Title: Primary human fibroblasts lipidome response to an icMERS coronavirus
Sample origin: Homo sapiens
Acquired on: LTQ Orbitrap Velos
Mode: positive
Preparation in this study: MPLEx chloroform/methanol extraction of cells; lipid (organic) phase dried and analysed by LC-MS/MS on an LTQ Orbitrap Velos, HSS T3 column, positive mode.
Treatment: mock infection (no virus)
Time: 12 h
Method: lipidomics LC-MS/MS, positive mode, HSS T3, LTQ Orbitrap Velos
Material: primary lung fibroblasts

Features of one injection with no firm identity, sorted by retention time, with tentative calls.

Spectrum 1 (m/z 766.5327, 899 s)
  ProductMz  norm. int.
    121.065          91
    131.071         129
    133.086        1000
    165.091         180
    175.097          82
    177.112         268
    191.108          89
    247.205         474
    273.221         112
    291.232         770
[M+NH4]+ of C39H72O13; a weak lead is CCCCCCCCCc1ccc(OCCOCCOCCOCCOCCOCCOCCOCCOCCOCCOCCOCCO)cc1 or something close to it. Likely class: Phenol ethers.
Annotated peaks: 291.232 C19H31O2+; 273.221 C19H29O+; 247.205 C17H27O+; 177.112 C8H17O4+; 175.097 C8H15O4+; 165.091 C10H13O2+; 133.086 C6H13O3+; 131.071 C6H11O3+; 121.065 C8H9O+
Structure candidates for C39H72O13 [M+NH4]+, most likely first: CCCCCCCCCc1ccc(OCCOCCOCCOCCOCCOCCOCCOCCOCCOCCOCCOCCO)cc1, p=0.36; CCC(C)CCC(CC)c1ccc(OCCOCCOCCOCCOCCOCCOCCOCCOCCOCCOCCOCCO)cc1, p=0.04; CCCCCCC(C)(C)c1ccc(OCCOCCOCCOCCOCCOCCOCCOCCOCCOCCOCCOCCO)cc1, p=0.03; not listed, p=0.57

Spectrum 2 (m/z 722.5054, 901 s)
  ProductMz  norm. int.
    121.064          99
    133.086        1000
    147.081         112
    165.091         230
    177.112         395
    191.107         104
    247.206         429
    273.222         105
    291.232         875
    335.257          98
[M+NH4]+ of C37H68O12; a weak lead is CCCCCCCCCc1ccc(OCCOCCOCCOCCOCCOCCOCCOCCOCCOCCOCCO)cc1 or something close to it. Likely class: Phenol ethers.
Annotated peaks: 335.257 C21H35O3+; 291.232 C19H31O2+; 273.222 C19H29O+; 247.206 C17H27O+; 191.107 C12H15O2+; 177.112 C8H17O4+; 165.091 C10H13O2+; 147.081 C10H11O+; 133.086 C6H13O3+; 121.064 C8H9O+
Structure candidates for C37H68O12 [M+NH4]+, most likely first: CCCCCCCCCc1ccc(OCCOCCOCCOCCOCCOCCOCCOCCOCCOCCOCCO)cc1, p=0.39; CCCCCCC(C)(C)c1ccc(OCCOCCOCCOCCOCCOCCOCCOCCOCCOCCOCCO)cc1, p=0.05; CCC(C)CCC(CC)c1ccc(OCCOCCOCCOCCOCCOCCOCCOCCOCCOCCOCCO)cc1, p=0.05; CCCCCC(C)(CC)c1ccc(OCCOCCOCCOCCOCCOCCOCCOCCOCCOCCOCCO)cc1, p=0.04; not listed, p=0.47

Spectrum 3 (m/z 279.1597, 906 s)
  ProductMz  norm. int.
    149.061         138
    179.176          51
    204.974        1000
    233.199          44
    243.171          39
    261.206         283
Composition C16H23O4+; not identified further. This scan alone may not settle the call. Much of the strong signal is not assigned to this ion.

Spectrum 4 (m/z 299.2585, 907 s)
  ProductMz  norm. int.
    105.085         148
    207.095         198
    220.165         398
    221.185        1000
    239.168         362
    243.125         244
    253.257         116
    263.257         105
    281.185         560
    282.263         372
Ion formula probably C18H35O3+. Much of the strong signal is not assigned to this ion.

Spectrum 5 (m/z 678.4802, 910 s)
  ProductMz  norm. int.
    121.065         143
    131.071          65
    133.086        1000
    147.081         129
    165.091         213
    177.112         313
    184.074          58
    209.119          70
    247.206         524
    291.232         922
[M+NH4]+ of C35H64O11; a weak lead is CCCCCCCCCc1ccc(OCCOCCOCCOCCOCCOCCOCCOCCOCCOCCO)cc1 or something close to it. Likely class: Phenol ethers.
Annotated peaks: 291.232 C19H31O2+; 247.206 C17H27O+; 177.112 C8H17O4+; 165.091 C10H13O2+; 147.081 C10H11O+; 133.086 C6H13O3+; 131.071 C6H11O3+; 121.065 C8H9O+
Structure candidates for C35H64O11 [M+NH4]+, most likely first: CCCCCCCCCc1ccc(OCCOCCOCCOCCOCCOCCOCCOCCOCCOCCO)cc1, p=0.34; CC(C)CC(C)CC(C)c1ccc(OCCOCCOCCOCCOCCOCCOCCOCCOCCOCCO)cc1, p=0.06; CCC(C)CCC(CC)c1ccc(OCCOCCOCCOCCOCCOCCOCCOCCOCCOCCO)cc1, p=0.06; CCCCCCC(C)(C)c1ccc(OCCOCCOCCOCCOCCOCCOCCOCCOCCOCCO)cc1, p=0.04; CC(C)CCCCCCc1ccc(OCCOCCOCCOCCOCCOCCOCCOCCOCCOCCO)cc1, p=0.03; not listed, p=0.47

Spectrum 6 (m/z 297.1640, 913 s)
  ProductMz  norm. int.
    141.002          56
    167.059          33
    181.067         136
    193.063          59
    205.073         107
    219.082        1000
Composition C23H21+; not identified further. This scan alone may not settle the call. Much of the strong signal is not assigned to this ion.

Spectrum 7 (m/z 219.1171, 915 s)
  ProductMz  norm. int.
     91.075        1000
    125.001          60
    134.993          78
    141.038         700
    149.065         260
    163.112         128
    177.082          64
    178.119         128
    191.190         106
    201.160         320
By mass alone: 91.075 C4H11O2+. No confident formula. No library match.

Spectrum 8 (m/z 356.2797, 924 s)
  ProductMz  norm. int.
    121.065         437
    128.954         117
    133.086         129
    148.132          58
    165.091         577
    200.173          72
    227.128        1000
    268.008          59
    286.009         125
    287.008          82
[M+NH4]+ of C20H34O4; best candidate, uncertain: CC(C)(C)CC(C)(C)c1ccc(OCCOCCOCCO)cc1.
Annotated peaks: 227.128 C12H19O4+; 165.091 C10H13O2+; 121.065 C8H9O+
Structure candidates for C20H34O4 [M+NH4]+, most likely first: CC(C)(C)CC(C)(C)c1ccc(OCCOCCOCCO)cc1, p=0.62; CCCCCC(C)(C)c1ccc(OCCOCCOCCO)cc1, p=0.06; not listed, p=0.32
